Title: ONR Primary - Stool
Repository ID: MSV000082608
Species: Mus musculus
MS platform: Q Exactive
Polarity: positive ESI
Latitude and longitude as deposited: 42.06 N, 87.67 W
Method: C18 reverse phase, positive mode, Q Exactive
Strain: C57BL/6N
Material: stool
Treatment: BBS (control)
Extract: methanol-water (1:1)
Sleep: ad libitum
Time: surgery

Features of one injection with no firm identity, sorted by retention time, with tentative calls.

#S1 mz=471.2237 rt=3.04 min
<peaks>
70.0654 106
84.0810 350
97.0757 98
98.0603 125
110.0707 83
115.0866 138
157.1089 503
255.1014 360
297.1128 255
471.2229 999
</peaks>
By mass alone: 115.0866 C5H11N2O+, 110.0707 C5H8N3+, 98.0603 C5H8NO+, 97.0757 C5H9N2+, 84.0810 C5H10N+, 70.0654 C4H8N+.

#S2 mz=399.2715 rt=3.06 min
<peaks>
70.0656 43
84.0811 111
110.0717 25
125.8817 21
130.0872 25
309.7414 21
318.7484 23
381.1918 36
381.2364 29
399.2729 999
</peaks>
By mass alone: 84.0811 C5H10N+, 70.0656 C4H8N+.

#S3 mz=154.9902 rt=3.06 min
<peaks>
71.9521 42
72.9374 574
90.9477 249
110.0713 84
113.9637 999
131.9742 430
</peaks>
Reads as inorganic or metal-containing ion. Confidence 0.80.

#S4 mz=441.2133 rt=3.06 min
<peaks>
72.0810 83 = C4H10N+
97.0760 240 = C5H9N2+
98.0600 567 = C5H8NO+
114.1028 101 = C5H12N3+
115.0868 150 = C5H11N2O+
157.1083 180 = C6H13N4O+
225.0910 426 = C15H13O2+
267.1009 200 = C17H15O3+
285.1118 174 = C17H17O4+
441.2123 999 = precursor
</peaks>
Ion C23H29N4O5+, likely [M+H]+ of C23H28N4O5; structure open. Confidence 0.76.
Structure candidates for C23H28N4O5 [M+H]+, most likely first: N=C(N)NCCCCNC(=O)C1c2cc(CCC(=O)O)ccc2OC1c1ccc(O)cc1 (in silico) (0.13); N=C(N)NCCCCNC(=O)C1C(c2ccc(O)cc2)C(C(=O)O)C1c1ccc(O)cc1 (in silico) (0.03); something else (0.84)

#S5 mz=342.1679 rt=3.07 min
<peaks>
70.0655 46 = C4H8N+
84.0807 91 = C5H10N+
86.0962 36 = C5H12N+
95.0494 25 = C6H7O+
95.0856 26 = C7H11+
109.0647 29 = C7H9O+
133.1007 27 = C10H13+
142.1228 186 = C8H16NO+
324.1566 32 = C18H23NNaO3+ (H2O lost)
342.1666 999 = precursor
</peaks>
Ion formula probably C18H25NNaO4+. A better scan would help confirm this. Confidence 0.74.

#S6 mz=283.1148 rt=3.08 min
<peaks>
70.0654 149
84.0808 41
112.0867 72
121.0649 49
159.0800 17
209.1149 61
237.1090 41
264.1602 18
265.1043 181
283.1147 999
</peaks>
Neutral losses: H2O to 265.1043, CH2O2 to 237.1090, C2H2O3 to 209.1149. Formula candidates: C10H15N6O4+ (score 0.84, explains 83%). The first would be C10H14N6O4 as [M+H]+. Under C10H15N6O4+: fragments: 265.1043 C10H13N6O3+, 237.1090 C9H13N6O2+, 209.1149 C8H13N6O+, 112.0867 C5H10N3+, 84.0808 C5H10N+, 70.0654 C4H8N+.

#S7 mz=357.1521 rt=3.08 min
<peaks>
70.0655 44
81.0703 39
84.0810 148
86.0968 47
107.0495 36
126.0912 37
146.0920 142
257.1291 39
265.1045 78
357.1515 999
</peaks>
By mass alone: 146.0920 C5H12N3O2+, 126.0912 C7H12NO+, 107.0495 C7H7O+, 86.0968 C5H12N+, 84.0810 C5H10N+, 81.0703 C6H9+, 70.0655 C4H8N+.

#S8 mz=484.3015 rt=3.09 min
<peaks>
84.0809 102 = C5H10N+
86.0965 38 = C5H12N+
95.0855 37 = C7H11+
110.0713 732 = C5H8N3+
112.0870 38 = C5H10N3+
156.0768 538 = C6H10N3O2+
236.1759 141 = C13H22N3O+
282.1812 251 = C14H24N3O3+
438.2958 103 = C23H40N3O5+ (CH2O2 lost)
484.3024 999 = precursor
</peaks>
Ion formula probably C24H42N3O7+. Confidence 0.62.
